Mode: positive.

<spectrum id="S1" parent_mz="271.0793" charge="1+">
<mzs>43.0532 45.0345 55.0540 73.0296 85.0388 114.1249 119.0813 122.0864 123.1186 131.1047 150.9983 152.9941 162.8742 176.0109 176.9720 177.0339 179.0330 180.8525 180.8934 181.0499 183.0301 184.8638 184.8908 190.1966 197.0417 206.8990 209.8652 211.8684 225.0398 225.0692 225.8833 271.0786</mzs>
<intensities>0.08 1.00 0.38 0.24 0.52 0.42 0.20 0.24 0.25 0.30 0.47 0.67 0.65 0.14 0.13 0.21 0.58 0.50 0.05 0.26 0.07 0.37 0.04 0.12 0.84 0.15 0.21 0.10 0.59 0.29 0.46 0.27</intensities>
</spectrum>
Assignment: Ion formula probably C10H16NaO7+. Some main peaks are unassigned, so the spectrum may be mixed.

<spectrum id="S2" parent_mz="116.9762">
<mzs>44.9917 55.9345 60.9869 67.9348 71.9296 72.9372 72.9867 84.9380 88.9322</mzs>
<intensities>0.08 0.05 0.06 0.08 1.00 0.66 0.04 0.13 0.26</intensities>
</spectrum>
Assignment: Reads as inorganic or metal-containing ion. (p = 0.80).

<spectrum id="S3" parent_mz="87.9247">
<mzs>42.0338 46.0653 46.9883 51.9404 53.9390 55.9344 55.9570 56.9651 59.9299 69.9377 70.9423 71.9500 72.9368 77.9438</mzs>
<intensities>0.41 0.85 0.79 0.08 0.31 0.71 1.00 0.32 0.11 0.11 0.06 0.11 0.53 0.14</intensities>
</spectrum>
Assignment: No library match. No formula scored well. Precursor loses CO to 59.9299.

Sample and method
Organism or sample type: Homo sapiens
MS platform: 6545 Q-TOF LC/MS
Dose: 10 uL injection
Data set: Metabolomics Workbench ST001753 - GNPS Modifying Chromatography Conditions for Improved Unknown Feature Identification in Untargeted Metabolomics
